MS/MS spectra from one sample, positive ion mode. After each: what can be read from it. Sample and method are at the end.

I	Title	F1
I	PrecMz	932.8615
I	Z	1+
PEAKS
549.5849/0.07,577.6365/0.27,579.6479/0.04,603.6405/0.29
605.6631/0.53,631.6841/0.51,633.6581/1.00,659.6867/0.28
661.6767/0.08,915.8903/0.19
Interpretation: Best ion formula, uncertain: C59H114NO6+. This scan alone may not settle the call. Retention 72.6 min.

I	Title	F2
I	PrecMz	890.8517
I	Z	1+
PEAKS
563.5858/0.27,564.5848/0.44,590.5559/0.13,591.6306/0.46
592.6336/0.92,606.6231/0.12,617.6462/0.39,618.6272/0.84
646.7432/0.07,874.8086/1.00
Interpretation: Best ion formula, uncertain: C57H112NO5+. Retention 72.9 min.

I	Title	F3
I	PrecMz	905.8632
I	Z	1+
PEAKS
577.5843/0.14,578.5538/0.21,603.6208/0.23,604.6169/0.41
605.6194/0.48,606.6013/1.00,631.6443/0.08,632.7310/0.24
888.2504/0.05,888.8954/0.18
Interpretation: Best ion formula, uncertain: C57H113N2O5+. This scan alone may not settle the call. Retention 73.0 min.

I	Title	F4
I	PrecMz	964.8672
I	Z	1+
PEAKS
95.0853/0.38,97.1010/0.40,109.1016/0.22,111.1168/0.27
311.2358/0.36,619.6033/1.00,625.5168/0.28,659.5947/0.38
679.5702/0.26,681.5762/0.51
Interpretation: Best ion formula, uncertain: C63H114NO5+. Retention 72.7 min.
Peak formulas, by exact mass: 95.0853 C7H11+; 97.1010 C7H13+; 109.1016 C8H13+; 111.1168 C8H15+; 311.2358 C22H31O+; 619.6033 C41H79O3+; 625.5168 C41H69O4+; 659.5947 C43H79O4+

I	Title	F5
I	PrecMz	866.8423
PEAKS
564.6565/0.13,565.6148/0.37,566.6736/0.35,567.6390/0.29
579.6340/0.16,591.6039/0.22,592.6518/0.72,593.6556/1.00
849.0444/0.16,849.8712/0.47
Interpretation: Best ion formula, uncertain: C55H110NO5+. The selected precursor is its M+2 isotope peak. Retention 72.9 min.

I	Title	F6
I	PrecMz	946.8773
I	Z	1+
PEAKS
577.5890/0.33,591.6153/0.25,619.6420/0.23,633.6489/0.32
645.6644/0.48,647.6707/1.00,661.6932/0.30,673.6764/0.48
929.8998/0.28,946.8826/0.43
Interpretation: Ion formula C60H116NO6+; adduct and structure open. This scan alone may not settle the call. Retention 72.9 min.

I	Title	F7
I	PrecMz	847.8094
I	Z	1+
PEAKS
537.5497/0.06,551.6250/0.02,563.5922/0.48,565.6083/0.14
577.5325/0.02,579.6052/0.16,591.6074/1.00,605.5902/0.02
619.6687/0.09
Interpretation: Best ion formula, uncertain: C55H107O5+. Retention 73.0 min.
Peak formulas, by exact mass: 579.6052 C39H79O2+; 591.6074 C40H79O2+

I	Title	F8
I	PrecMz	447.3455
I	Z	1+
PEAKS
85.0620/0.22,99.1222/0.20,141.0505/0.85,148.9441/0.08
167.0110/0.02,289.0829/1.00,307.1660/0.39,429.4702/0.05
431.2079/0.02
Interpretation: Best ion formula, uncertain: C28H47O4+. This scan alone may not settle the call. Some main peaks are unassigned, so the spectrum may be mixed. Retention 73.2 min.

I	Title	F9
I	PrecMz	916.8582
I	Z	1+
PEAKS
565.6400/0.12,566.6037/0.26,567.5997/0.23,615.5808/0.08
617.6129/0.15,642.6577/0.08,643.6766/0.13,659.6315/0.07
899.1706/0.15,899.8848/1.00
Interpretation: Best ion formula, uncertain: C59H112NO5+. The selected precursor is its M+2 isotope peak. Retention 72.8 min.

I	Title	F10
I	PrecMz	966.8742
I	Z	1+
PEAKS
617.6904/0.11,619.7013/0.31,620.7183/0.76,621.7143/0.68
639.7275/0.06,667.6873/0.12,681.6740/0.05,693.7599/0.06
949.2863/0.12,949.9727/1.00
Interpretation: Best ion formula, uncertain: C63H114NO5+. The selected precursor is its M+2 isotope peak. Retention 72.7 min.

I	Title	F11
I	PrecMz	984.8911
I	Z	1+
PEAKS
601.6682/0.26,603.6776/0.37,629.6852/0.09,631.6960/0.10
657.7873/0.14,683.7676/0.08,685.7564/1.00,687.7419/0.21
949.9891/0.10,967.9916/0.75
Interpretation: Best ion formula, uncertain: C63H118NO6+. Retention 72.6 min.
Peak formulas, by exact mass: 603.6776 C43H87+; 685.7564 C49H97+

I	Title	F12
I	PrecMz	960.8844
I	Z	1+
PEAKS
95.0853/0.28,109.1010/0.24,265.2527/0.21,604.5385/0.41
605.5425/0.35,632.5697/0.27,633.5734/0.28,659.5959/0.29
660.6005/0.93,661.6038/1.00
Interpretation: Ion formula C61H116NO6+; adduct and structure open. The selected precursor is its M+2 isotope peak. Retention 72.5 min.

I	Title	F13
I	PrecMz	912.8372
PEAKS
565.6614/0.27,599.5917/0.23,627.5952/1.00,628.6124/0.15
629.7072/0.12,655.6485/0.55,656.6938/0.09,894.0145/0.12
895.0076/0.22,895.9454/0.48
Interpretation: Best ion formula, uncertain: C57H111NNaO5+. This ion alone may not settle the call. Retention 72.8 min.

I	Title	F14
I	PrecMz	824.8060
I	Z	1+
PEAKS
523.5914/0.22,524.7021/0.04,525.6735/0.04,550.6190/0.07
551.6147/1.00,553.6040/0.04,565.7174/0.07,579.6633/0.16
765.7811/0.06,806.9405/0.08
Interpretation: Best ion formula, uncertain: C52H106NO5+. This scan alone may not settle the call. Retention 72.7 min.

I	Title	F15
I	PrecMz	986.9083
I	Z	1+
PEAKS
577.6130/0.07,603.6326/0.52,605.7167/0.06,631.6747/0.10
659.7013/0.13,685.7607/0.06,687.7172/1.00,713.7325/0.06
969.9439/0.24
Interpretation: Ion formula C63H120NO6+; adduct and structure open. This scan alone may not settle the call. Retention 73.0 min.

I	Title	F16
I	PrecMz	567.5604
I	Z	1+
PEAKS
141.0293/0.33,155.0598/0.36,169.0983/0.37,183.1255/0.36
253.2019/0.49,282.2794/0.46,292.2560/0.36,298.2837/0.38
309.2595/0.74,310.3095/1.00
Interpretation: Best ion formula, uncertain: C39H71N2+. This scan alone may not settle the call. Some main peaks are unassigned, so the spectrum may be mixed. Retention 73.0 min.

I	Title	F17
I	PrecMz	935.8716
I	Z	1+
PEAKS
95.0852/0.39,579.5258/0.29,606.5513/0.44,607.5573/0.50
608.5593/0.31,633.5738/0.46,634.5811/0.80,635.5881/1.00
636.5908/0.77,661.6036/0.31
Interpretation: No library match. No formula scored well. Low-mass fragments fit 95.0852 C7H11+. Retention 72.5 min.

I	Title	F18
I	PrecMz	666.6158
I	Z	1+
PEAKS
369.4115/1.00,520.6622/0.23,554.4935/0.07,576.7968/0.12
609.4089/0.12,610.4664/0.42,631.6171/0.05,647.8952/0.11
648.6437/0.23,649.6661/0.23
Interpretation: Best ion formula, uncertain: C45H80NO2+. This scan alone may not settle the call. Retention 72.6 min.

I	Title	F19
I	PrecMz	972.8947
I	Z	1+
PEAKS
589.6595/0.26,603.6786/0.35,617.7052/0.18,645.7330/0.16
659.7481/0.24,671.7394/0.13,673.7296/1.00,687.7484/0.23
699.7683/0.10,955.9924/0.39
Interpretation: Best ion formula, uncertain: C62H118NO6+. Retention 72.8 min.

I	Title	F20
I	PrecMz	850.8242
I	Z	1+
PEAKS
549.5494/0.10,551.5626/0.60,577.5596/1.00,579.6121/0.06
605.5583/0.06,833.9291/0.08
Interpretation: Best ion formula, uncertain: C54H108NO5+. This scan alone may not settle the call. Retention 72.6 min.

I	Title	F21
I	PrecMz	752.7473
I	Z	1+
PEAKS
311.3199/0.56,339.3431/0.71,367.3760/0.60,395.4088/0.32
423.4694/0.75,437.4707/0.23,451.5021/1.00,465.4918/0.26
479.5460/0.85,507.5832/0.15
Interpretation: Best ion formula, uncertain: C48H98NO4+. Some main peaks are unassigned, so the spectrum may be mixed. Retention 72.5 min.

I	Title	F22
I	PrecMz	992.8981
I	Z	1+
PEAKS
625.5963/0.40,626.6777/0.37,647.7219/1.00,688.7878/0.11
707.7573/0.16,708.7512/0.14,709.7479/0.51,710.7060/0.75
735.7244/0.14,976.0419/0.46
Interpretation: Best ion formula, uncertain: C65H118NO5+. This scan alone may not settle the call. Retention 73.2 min.

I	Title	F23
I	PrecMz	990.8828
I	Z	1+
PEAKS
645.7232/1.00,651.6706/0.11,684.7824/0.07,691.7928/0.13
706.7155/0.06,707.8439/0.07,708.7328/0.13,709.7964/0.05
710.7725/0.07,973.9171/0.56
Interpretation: Best ion formula, uncertain: C65H116NO5+. This scan alone may not settle the call. Retention 72.7 min.

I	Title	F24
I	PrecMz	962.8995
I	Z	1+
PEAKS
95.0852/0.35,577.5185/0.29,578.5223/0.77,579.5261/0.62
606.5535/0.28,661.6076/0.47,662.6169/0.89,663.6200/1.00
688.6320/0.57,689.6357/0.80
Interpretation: Best ion formula, uncertain: C61H118NO6+. The selected precursor is its M+2 isotope peak. Retention 73.0 min.

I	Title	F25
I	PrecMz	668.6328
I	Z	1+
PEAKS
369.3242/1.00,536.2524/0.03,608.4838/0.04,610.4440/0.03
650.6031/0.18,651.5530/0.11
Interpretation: Ion formula C45H82NO2+; adduct and structure open. This scan alone may not settle the call. Some main peaks are unassigned, so the spectrum may be mixed. Retention 73.1 min.

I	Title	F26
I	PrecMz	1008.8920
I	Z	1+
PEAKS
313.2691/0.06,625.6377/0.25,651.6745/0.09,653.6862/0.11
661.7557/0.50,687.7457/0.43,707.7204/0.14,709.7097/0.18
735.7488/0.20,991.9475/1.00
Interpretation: Best ion formula, uncertain: C65H118NO6+. Retention 72.5 min.

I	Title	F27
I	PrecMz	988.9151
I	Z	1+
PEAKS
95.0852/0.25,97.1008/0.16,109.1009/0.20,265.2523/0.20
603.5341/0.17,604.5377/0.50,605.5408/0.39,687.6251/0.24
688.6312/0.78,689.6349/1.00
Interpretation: Best ion formula, uncertain: C63H120NO6+. The selected precursor is its M+2 isotope peak. Retention 73.1 min.

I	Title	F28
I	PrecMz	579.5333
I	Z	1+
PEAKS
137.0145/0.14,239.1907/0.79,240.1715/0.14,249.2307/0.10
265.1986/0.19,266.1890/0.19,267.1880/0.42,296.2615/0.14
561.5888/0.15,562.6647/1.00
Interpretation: Ion formula C37H71O4+; adduct and structure open. This scan alone may not settle the call. Some main peaks are unassigned, so the spectrum may be mixed. Retention 72.8 min.

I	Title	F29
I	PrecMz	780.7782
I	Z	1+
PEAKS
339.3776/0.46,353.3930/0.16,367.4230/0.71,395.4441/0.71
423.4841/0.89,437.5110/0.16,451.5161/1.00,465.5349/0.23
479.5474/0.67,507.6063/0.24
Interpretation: Best ion formula, uncertain: C50H102NO4+. This scan alone may not settle the call. Some main peaks are unassigned, so the spectrum may be mixed. Retention 73.1 min.

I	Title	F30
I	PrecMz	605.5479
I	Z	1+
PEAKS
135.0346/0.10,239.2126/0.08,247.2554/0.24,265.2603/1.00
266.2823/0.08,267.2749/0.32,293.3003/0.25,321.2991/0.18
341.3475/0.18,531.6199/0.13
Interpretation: Ion formula C39H73O4+; adduct and structure open. This scan alone may not settle the call. Some main peaks are unassigned, so the spectrum may be mixed. Retention 72.5 min.

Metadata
Organism: Homo sapiens
Acquired on: LTQ Orbitrap Velos
Sample metadata: method: lipidomics, positive mode; treatment: mock infection; time: 3 hours; material: Calu-3 2B4 cells
Dataset: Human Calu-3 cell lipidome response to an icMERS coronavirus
